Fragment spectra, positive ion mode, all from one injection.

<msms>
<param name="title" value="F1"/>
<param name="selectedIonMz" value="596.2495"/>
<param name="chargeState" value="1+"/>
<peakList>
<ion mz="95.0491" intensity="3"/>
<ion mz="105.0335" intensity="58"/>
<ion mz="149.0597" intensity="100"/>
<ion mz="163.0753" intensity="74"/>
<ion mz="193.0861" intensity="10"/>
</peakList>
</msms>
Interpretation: C32H38NO10+; most likely C32H34O10 as [M+NH4]+. No structure assigned. Retention time: 389 s.
Fragment ions: 105.0335 C7H5O+; 149.0597 C9H9O2+; 163.0753 C10H11O2+; 193.0861 C11H13O3+

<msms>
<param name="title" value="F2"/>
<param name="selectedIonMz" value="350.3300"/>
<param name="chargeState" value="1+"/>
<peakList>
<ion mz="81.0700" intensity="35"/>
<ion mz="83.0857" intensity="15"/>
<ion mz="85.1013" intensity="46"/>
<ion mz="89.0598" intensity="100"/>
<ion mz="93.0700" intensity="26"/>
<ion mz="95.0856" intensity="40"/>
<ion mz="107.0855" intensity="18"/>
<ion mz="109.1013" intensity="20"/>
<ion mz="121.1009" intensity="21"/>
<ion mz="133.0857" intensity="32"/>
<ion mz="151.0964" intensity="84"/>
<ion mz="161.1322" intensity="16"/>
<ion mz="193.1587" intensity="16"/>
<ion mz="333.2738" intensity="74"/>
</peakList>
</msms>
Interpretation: Low-mass fragments fit 109.1013 C8H13+, 107.0855 C8H11+, 95.0856 C7H11+, 93.0700 C7H9+, 89.0598 C4H9O2+, 85.1013 C6H13+, 83.0857 C6H11+, 81.0700 C6H9+. Retention time: 398 s.

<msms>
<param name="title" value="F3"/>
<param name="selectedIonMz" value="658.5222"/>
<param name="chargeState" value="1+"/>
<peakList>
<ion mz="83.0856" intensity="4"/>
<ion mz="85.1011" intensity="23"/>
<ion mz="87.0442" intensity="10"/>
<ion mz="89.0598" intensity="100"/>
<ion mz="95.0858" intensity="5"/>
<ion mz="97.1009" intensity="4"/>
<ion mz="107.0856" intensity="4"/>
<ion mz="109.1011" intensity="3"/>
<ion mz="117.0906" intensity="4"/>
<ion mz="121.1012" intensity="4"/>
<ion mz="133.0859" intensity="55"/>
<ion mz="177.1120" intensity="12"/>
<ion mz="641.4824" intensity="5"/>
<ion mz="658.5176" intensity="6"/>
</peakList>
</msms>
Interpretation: Low-mass fragments fit 133.0859 C6H13O3+, 95.0858 C7H11+, 89.0598 C4H9O2+, 87.0442 C4H7O2+, 85.1011 C6H13+. Tentative formulas, best first: C37H72NO8+, score 0.27. Retention time: 398 s.

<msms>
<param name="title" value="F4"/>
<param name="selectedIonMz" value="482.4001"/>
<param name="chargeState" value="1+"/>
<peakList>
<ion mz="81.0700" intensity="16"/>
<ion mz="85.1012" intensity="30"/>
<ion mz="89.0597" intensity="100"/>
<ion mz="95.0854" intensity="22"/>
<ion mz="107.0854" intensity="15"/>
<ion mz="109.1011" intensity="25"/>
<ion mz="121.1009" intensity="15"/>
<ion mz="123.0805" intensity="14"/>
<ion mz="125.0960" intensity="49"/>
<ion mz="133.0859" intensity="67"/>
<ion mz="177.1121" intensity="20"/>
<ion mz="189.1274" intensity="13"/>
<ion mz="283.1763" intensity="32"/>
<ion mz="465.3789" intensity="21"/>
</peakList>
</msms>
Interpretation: Low-mass fragments fit 133.0859 C6H13O3+, 109.1011 C8H13+, 107.0854 C8H11+, 95.0854 C7H11+, 89.0597 C4H9O2+, 85.1012 C6H13+, 81.0700 C6H9+. Retention time: 406 s.

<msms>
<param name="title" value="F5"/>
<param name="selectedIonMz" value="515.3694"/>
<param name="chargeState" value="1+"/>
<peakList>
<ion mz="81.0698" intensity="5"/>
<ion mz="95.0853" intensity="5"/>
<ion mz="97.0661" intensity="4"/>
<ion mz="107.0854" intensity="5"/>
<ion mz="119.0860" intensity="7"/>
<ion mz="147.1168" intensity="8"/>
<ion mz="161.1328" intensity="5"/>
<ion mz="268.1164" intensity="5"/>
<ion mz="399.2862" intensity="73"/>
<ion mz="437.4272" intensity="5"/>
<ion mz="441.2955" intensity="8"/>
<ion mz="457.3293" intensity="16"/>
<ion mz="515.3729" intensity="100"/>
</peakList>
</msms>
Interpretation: Ion formula probably C30H52NaO5+. A better scan would help confirm this. Retention time: 408 s.
Fragment ions: 81.0698 C6H9+; 95.0853 C7H11+; 107.0854 C8H11+; 119.0860 C9H11+; 147.1168 C11H15+; 161.1328 C12H17+; 399.2862 C24H40NaO3+; 441.2955 C26H42NaO4+ (C4H10O lost); 515.3729 C30H52NaO5+ precursor

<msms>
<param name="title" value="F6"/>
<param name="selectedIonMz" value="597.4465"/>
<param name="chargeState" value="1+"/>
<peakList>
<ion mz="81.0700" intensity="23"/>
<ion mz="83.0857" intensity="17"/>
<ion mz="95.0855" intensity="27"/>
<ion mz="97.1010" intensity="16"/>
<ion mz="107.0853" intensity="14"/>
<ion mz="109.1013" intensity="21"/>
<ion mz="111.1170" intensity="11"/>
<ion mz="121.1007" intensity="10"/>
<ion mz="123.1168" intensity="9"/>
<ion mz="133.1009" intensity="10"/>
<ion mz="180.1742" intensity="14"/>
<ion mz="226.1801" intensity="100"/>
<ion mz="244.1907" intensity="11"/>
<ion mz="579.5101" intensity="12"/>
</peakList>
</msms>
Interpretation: Ion formula probably C33H61N2O7+. Retention time: 433 s.
Fragment ions: 81.0700 C6H9+; 83.0857 C6H11+; 95.0855 C7H11+; 97.1010 C7H13+; 107.0853 C8H11+; 109.1013 C8H13+; 111.1170 C8H15+; 123.1168 C9H15+; 133.1009 C10H13+; 180.1742 C12H22N+; 226.1801 C13H24NO2+; 244.1907 C13H26NO3+

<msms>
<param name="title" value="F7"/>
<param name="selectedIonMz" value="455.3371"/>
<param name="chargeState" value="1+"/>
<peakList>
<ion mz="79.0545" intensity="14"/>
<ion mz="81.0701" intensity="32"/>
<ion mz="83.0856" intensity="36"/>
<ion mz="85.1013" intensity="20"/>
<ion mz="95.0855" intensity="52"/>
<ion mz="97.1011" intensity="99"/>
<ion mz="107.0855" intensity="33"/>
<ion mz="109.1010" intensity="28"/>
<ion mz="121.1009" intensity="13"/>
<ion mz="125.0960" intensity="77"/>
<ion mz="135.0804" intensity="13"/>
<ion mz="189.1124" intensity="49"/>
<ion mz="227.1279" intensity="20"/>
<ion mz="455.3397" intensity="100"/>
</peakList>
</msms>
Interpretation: Tentative formulas, best first: C26H47O6+, score 0.87. The first would be C26H46O6 as [M+H]+. If C26H47O6+: peaks explained: 227.1279 C12H19O4+, 189.1124 C9H17O4+, 109.1010 C8H13+, 107.0855 C8H11+, 97.1011 C7H13+, 95.0855 C7H11+, 85.1013 C6H13+, 83.0856 C6H11+, 81.0701 C6H9+, 79.0545 C6H7+. Retention time: 435 s.

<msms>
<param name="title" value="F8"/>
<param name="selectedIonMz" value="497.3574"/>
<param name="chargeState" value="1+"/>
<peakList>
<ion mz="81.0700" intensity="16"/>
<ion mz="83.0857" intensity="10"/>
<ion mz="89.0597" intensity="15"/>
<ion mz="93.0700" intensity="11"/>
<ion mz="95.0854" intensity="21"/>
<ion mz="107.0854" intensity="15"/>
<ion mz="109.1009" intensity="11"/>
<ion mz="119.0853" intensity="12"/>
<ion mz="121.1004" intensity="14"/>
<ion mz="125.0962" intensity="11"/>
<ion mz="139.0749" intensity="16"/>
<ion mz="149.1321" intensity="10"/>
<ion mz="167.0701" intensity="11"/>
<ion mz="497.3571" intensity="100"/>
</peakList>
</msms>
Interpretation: Tentative formulas, best first: C27H49N2O6+, score 0.60. If C27H49N2O6+: assigned ions: 167.0701 C9H11O3+, 149.1321 C11H17+, 139.0749 C8H11O2+, 119.0853 C9H11+, 109.1009 C8H13+, 107.0854 C8H11+, 95.0854 C7H11+, 93.0700 C7H9+, 83.0857 C6H11+, 81.0700 C6H9+. Retention time: 437 s.

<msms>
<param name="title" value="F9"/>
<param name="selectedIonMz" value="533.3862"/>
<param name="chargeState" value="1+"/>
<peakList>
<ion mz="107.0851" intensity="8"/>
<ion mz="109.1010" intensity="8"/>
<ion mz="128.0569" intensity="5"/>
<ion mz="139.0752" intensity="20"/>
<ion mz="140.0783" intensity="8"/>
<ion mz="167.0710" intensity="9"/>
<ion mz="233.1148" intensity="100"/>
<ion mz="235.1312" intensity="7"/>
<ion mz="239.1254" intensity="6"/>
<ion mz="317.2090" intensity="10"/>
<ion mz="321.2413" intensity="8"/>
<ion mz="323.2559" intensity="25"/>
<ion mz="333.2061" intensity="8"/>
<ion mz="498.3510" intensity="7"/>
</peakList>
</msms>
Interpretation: Low-mass fragments fit 167.0710 C9H11O3+, 109.1010 C8H13+, 107.0851 C8H11+. Retention time: 438 s.

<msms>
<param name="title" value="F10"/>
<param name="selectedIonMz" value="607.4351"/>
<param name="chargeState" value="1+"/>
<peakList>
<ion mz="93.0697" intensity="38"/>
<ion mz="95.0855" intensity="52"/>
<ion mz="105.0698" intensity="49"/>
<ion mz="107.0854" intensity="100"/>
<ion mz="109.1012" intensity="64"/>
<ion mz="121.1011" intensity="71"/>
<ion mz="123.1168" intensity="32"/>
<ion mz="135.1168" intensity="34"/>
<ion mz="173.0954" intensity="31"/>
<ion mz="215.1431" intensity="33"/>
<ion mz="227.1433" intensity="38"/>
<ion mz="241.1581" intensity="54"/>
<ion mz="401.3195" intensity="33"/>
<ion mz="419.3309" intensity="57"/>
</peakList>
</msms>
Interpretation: Tentative formulas, best first: C39H59O5+, score 0.75. The first would be C39H58O5 as [M+H]+. If C39H59O5+: main product ions: 419.3309 C30H43O+, 401.3195 C30H41+, 241.1581 C17H21O+, 227.1433 C16H19O+, 215.1431 C15H19O+, 173.0954 C12H13O+, 135.1168 C10H15+, 123.1168 C9H15+, 109.1012 C8H13+, 107.0854 C8H11+, 105.0698 C8H9+, 95.0855 C7H11+, 93.0697 C7H9+. Retention time: 457 s.

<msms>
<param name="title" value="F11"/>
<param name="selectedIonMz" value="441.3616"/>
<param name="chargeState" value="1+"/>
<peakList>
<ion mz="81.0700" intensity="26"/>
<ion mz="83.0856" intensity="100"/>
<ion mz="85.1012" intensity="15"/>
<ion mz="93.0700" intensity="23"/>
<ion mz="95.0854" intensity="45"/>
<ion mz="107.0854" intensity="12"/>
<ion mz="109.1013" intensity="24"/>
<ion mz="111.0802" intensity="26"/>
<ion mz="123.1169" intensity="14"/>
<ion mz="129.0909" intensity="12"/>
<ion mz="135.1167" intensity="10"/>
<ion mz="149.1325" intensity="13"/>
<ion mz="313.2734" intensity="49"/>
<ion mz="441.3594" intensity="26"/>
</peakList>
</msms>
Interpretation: Low-mass fragments fit 149.1325 C11H17+, 135.1167 C10H15+, 129.0909 C7H13O2+, 123.1169 C9H15+, 111.0802 C7H11O+, 109.1013 C8H13+, 107.0854 C8H11+, 95.0854 C7H11+, 93.0700 C7H9+, 85.1012 C6H13+, 83.0856 C6H11+, 81.0700 C6H9+. Retention time: 458 s.

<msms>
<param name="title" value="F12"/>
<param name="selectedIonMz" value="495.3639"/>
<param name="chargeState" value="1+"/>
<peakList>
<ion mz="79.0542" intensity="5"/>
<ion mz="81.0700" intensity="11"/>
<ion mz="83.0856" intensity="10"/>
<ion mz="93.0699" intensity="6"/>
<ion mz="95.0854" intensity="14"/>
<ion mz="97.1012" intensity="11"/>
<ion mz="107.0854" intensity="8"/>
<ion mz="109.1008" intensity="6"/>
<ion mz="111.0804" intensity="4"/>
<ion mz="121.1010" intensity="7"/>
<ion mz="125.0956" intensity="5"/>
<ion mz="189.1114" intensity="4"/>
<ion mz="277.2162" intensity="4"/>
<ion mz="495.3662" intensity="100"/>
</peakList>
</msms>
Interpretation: Ion formula probably C27H52NaO6+. Retention time: 460 s.
Fragment ions: 79.0542 C6H7+; 81.0700 C6H9+; 83.0856 C6H11+; 93.0699 C7H9+; 95.0854 C7H11+; 97.1012 C7H13+; 107.0854 C8H11+; 109.1008 C8H13+; 111.0804 C7H11O+; 189.1114 C9H17O4+; 495.3662 C27H52NaO6+ precursor

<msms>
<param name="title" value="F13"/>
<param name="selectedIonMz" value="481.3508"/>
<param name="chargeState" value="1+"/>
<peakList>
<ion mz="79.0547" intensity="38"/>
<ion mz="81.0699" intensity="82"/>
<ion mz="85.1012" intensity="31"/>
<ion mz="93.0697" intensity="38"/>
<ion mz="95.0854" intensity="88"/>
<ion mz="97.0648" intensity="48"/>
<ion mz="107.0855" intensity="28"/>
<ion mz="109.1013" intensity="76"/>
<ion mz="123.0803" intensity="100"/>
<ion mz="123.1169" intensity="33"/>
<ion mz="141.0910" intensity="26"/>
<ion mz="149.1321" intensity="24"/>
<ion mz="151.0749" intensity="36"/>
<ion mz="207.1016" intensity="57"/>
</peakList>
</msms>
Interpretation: Ion formula probably C28H49O6+. Possibly formed in the source. Retention time: 460 s.
Fragment ions: 79.0547 C6H7+; 81.0699 C6H9+; 85.1012 C6H13+; 93.0697 C7H9+; 95.0854 C7H11+; 97.0648 C6H9O+; 107.0855 C8H11+; 109.1013 C8H13+; 123.1169 C9H15+; 141.0910 C8H13O2+; 149.1321 C11H17+; 151.0749 C9H11O2+; 207.1016 C12H15O3+

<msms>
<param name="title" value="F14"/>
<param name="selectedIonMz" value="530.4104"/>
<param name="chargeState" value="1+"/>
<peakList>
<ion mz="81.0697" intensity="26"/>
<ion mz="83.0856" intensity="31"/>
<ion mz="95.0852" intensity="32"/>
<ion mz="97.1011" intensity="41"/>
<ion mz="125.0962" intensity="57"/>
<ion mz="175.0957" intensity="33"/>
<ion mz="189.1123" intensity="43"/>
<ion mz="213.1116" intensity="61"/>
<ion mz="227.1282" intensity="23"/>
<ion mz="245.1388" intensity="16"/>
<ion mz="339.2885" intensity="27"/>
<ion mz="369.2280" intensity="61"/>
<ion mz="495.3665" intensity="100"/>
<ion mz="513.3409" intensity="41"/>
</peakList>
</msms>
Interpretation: Low-mass fragments fit 97.1011 C7H13+, 95.0852 C7H11+, 83.0856 C6H11+, 81.0697 C6H9+. Retention time: 462 s.

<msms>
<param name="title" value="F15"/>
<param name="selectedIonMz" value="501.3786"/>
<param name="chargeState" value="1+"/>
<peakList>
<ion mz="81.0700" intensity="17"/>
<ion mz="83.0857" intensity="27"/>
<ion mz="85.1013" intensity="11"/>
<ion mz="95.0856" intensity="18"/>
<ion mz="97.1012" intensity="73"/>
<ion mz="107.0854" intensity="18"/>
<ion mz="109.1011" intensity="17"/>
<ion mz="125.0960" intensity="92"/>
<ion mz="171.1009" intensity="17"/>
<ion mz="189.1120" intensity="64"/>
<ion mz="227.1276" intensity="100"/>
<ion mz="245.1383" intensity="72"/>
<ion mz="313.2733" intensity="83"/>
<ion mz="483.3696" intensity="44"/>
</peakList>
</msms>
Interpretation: Ion formula probably C28H53O7+. Retention time: 463 s.
Fragment ions: 81.0700 C6H9+; 83.0857 C6H11+; 85.1013 C6H13+; 95.0856 C7H11+; 97.1012 C7H13+; 107.0854 C8H11+; 109.1011 C8H13+; 171.1009 C9H15O3+; 189.1120 C9H17O4+; 227.1276 C12H19O4+; 245.1383 C12H21O5+; 313.2733 C19H37O3+; 483.3696 C28H51O6+ (H2O lost)

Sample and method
Study organism: Homo sapiens
Acquired on: Q Exactive
Material: surface swab
Setting: house
Extract: ethanol
Title: Homechem LCMS data
